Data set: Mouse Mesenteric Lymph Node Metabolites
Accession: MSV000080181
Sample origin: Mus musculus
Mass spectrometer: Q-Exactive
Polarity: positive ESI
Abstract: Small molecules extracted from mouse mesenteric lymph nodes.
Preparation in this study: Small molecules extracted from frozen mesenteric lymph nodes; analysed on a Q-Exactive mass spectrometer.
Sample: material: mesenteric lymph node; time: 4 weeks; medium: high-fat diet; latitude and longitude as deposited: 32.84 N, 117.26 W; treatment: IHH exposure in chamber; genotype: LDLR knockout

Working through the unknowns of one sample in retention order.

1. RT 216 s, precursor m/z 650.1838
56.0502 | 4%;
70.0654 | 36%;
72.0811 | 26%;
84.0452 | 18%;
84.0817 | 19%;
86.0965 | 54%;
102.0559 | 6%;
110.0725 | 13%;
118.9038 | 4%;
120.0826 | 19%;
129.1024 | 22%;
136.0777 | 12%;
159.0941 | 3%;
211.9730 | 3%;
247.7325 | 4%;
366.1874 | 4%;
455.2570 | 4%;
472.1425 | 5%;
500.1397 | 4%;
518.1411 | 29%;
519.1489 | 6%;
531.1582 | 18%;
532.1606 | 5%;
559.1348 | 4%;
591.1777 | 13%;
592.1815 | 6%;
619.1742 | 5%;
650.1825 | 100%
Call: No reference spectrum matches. No formula scored well. Losses from the precursor: C5H8O4 to 518.1411. Low-mass fragments fit 102.0559 C4H8NO2+, 86.0965 C5H12N+, 84.0817 C5H10N+, 84.0452 C4H6NO+, 72.0811 C4H10N+, 70.0654 C4H8N+, 56.0502 C3H6N+. Commonly read as 86.0965 (leucine or isoleucine immonium), 84.0817 (lysine or pipecolate immonium), 84.0452 (glutamate or glutamine fragment), though other structures fit.

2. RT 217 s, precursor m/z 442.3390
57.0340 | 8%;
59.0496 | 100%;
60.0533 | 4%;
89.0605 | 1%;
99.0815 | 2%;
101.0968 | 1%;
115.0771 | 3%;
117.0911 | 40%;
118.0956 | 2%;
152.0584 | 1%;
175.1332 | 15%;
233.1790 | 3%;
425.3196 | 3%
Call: [M+NH4]+ of C21H44O8, probably PPG (7), CC(O)COC(C)COC(C)COC(C)COC(C)COC(C)COC(C)CO. Class: Organooxygen compounds. Estimated probability 0.86.
Structure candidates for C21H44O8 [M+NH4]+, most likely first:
  PPG (7), CC(O)COC(C)COC(C)COC(C)COC(C)COC(C)COC(C)CO 0.86
  CC(O)COCC(C)OCC(C)OCC(C)OCC(C)OCC(C)OCC(C)O 0.03
  none of these 0.11

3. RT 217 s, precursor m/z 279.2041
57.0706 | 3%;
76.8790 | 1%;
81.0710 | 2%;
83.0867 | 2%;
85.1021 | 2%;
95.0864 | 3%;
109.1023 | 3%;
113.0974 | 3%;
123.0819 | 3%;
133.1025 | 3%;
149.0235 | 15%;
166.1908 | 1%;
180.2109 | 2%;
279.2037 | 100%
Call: The ion is C14H28N2NaO2+. This ion alone may not settle the call.

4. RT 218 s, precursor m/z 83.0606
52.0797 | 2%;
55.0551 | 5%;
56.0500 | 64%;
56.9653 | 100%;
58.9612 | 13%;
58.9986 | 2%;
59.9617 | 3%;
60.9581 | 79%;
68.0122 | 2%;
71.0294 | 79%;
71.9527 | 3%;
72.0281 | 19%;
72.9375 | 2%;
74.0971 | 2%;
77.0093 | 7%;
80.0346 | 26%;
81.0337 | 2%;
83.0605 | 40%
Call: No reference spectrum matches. No formula scored well. Losses from the precursor: HCN to 56.0500. Low-mass fragments fit 56.0500 C3H6N+.

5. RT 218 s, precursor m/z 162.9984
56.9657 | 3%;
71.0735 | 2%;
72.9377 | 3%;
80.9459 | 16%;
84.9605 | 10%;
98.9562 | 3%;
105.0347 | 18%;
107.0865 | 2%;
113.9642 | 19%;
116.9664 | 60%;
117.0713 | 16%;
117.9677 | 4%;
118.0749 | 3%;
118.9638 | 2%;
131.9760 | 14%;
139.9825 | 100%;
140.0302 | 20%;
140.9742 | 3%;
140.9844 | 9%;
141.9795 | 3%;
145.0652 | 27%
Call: Reads as inorganic or metal-containing ion. Estimated probability 0.80.

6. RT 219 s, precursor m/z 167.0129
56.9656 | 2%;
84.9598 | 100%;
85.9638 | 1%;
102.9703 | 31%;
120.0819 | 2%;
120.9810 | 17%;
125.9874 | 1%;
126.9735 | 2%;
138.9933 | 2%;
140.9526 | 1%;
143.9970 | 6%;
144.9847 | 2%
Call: Reads as inorganic or metal-containing ion. Estimated probability 0.80.

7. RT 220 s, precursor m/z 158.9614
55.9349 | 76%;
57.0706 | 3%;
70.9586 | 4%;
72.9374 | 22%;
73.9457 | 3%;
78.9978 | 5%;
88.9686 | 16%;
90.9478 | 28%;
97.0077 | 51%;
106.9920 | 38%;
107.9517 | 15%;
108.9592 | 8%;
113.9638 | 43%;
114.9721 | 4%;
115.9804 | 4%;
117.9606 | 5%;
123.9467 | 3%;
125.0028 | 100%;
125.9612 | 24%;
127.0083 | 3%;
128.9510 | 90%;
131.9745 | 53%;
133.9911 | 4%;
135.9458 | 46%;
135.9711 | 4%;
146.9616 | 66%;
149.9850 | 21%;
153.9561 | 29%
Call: Reads as inorganic or metal-containing ion. Estimated probability 0.80.

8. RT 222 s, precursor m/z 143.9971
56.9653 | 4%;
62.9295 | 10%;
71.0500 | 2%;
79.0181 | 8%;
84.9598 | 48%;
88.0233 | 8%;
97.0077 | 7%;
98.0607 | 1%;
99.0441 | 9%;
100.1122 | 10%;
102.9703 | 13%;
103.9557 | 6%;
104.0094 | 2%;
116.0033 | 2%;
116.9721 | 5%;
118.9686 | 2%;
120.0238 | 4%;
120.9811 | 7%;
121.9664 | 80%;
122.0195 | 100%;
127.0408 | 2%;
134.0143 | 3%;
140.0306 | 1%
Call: Reads as inorganic or metal-containing ion. A better scan would help confirm this. Estimated probability 0.76.

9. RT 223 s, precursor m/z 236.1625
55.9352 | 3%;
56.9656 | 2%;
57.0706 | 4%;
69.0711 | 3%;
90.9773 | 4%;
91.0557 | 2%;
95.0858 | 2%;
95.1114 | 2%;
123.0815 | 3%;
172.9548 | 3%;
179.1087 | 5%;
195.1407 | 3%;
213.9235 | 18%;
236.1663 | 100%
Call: Reads as inorganic or metal-containing ion. A better scan would help confirm this. Estimated probability 0.74.

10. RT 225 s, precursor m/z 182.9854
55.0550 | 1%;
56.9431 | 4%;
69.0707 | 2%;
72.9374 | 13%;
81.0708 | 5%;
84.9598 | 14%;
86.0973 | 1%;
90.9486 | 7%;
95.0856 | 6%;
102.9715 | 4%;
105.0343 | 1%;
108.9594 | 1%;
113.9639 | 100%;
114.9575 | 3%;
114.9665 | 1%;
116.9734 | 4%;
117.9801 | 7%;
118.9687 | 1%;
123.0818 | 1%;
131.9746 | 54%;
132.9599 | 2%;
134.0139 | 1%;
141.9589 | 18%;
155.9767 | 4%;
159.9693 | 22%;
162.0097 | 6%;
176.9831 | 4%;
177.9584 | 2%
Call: Reads as inorganic or metal-containing ion. Estimated probability 0.80.

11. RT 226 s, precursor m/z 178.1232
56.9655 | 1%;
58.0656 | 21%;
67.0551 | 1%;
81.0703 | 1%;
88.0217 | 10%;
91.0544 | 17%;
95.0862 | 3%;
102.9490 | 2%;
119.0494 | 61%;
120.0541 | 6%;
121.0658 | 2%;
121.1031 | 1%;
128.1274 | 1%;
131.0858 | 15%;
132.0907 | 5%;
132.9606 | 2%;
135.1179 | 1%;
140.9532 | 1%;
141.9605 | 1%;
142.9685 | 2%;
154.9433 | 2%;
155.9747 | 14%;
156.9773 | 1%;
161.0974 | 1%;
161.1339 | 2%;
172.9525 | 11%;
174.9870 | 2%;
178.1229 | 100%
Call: Tentative composition C11H16NO+. A better scan would help confirm this. Estimated probability 0.86.
Structure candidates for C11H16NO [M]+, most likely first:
  trimethyl(phenacyl)azanium, C[N+](C)(C)CC(=O)c1ccccc1 0.18
  (3-formylphenyl)methyl-trimethylazanium, C[N+](C)(C)Cc1cccc(C=O)c1 0.15
  (2-formylphenyl)methyl-trimethylazanium, C[N+](C)(C)Cc1ccccc1C=O 0.13
  (4-formylphenyl)methyl-trimethylazanium, C[N+](C)(C)Cc1ccc(C=O)cc1 0.03
  none of these 0.51

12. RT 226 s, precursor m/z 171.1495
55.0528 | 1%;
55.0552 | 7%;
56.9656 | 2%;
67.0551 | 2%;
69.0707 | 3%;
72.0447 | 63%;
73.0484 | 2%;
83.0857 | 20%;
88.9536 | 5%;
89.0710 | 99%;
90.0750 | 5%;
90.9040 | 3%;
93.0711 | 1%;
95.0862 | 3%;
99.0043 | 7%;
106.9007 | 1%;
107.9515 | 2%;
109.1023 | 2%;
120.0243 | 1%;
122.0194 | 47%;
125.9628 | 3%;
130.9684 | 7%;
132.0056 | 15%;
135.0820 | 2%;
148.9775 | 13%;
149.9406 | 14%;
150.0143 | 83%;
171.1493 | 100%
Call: [M+H]+ of C9H18N2O; best candidate, uncertain: 3-Cyclohexyl-1,1-dimethylurea, CN(C)C(=O)NC1CCCCC1. Estimated probability 0.61.
Structure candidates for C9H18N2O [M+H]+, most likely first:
  3-Cyclohexyl-1,1-dimethylurea, CN(C)C(=O)NC1CCCCC1 0.61
  none of these 0.39

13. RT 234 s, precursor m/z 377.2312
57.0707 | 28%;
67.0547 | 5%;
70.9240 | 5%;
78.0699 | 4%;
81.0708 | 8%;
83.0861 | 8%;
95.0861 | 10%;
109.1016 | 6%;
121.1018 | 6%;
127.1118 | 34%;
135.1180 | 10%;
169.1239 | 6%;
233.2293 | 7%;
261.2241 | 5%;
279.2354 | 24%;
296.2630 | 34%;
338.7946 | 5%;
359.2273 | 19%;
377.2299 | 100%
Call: Main product ions: 135.1180 C10H15+, 127.1118 C8H15O+, 95.0861 C7H11+, 57.0707 C4H9+. Ion C20H34NaO5+, likely [M+Na]+ of C20H34O5; structure open. Estimated probability 0.79.
Structure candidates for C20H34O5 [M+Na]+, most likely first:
  alprostadil, CCCCCC(O)C=CC1C(O)CC(=O)C1CCCCCCC(=O)O 0.06
  5-F2c-IsoP, CCCCCC=CCC1C(O)CC(O)C1C=CC(O)CCCC(=O)O 0.04
  Prostaglandin H1, CCCCCC(O)C=CC1C2CC(OO2)C1CCCCCCC(=O)O 0.04
  none of these 0.86

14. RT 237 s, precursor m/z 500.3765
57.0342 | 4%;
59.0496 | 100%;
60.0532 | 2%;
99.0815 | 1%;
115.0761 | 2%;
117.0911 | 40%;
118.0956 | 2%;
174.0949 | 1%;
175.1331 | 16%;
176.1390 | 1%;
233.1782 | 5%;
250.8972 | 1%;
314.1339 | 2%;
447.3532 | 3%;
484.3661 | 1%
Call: Assigned ions: 117.0911 C6H13O2+, 59.0496 C3H7O+. [M+NH4]+ of C24H50O9, probably PPG (8), CC(O)COC(C)COC(C)COC(C)COC(C)COC(C)COC(C)COC(C)CO. Class: Organooxygen compounds. Estimated probability 0.72.
Structure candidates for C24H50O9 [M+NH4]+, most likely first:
  PPG (8), CC(O)COC(C)COC(C)COC(C)COC(C)COC(C)COC(C)COC(C)CO 0.72
  CC(O)COC(C)COC(C)COC(C)COCC(C)OCC(C)OCC(C)OCC(C)O 0.06
  none of these 0.22

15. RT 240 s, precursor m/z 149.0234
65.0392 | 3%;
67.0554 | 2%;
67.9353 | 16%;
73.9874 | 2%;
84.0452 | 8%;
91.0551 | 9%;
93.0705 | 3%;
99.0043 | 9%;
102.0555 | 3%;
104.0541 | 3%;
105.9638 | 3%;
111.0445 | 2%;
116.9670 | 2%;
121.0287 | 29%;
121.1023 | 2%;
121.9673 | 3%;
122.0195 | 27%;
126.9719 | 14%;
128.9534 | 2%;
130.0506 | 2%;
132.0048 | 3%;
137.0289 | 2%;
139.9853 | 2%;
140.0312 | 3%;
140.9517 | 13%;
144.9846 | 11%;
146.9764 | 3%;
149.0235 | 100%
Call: Assigned ions: 121.0287 C7H5O2+, 65.0392 C5H5+. Tentative composition C8H5O3+.

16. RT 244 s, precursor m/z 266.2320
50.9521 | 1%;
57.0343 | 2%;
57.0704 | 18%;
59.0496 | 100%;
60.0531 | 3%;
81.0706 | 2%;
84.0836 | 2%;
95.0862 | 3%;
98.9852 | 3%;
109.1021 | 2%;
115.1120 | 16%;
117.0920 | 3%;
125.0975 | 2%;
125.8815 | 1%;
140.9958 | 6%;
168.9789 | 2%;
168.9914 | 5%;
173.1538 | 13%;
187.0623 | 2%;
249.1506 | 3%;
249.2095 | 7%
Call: Assigned ions: 173.1538 C10H21O2+, 115.1120 C7H15O+, 59.0496 C3H7O+, 57.0704 C4H9+. Tentatively Tri(propylene glycol) butyl ether, CCCCOCC(C)OCC(C)OCC(C)O or a related isomer (C13H28O4, [M+NH4]+). Class: Organooxygen compounds. Estimated probability 0.55.
Structure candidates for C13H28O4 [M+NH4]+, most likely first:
  Tri(propylene glycol) butyl ether, CCCCOCC(C)OCC(C)OCC(C)O 0.37
  3-[3-(3-butoxypropoxy)propoxy]propan-1-ol, CCCCOCCCOCCCOCCCO 0.14
  none of these 0.49

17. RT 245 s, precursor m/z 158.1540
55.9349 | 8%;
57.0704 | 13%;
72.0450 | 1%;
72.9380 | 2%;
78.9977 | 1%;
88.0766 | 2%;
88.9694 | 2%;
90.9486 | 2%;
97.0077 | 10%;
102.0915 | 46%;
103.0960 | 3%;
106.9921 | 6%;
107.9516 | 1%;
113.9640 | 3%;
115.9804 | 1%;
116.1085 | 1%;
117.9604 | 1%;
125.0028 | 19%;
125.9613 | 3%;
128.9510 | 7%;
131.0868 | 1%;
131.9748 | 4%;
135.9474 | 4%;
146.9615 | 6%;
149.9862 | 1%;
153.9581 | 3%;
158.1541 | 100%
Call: Main product ions: 102.0915 C5H12NO+, 57.0704 C4H9+. Ion C9H20NO+, likely [M+H]+ of C9H19NO; structure open. Estimated probability 0.88.
Structure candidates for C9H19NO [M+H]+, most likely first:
  3-methyl-N-(2-methylpropyl)butanamide, CC(C)CNC(=O)CC(C)C 0.06
  N-(2-methylpropyl)pentanamide, CCCCC(=O)NCC(C)C 0.06
  N,N-dibutylformamide, CCCCN(C=O)CCCC 0.05
  none of these 0.83

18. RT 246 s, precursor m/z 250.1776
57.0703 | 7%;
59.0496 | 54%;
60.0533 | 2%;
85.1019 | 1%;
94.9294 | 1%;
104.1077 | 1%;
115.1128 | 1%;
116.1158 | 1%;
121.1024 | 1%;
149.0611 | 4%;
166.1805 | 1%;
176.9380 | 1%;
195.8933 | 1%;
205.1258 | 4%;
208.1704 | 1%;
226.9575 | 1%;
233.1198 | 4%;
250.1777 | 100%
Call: Tentatively 13-aminotridec-8-enoic acid, NCCCCC=CCCCCCCC(=O)O or a related isomer (C13H25NO2, [M+Na]+). Class: Fatty Acyls. This ion alone may not settle the call. Estimated probability 0.62.

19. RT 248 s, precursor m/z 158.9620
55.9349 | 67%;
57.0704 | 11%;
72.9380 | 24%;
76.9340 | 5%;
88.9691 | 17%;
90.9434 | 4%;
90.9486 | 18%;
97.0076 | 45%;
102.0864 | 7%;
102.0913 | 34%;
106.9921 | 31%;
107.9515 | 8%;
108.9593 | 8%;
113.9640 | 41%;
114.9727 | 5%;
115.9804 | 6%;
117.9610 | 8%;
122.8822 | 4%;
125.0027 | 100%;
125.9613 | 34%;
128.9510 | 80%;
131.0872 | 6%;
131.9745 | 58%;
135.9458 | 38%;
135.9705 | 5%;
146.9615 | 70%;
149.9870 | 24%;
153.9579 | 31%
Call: Reads as inorganic or metal-containing ion. Estimated probability 0.80.
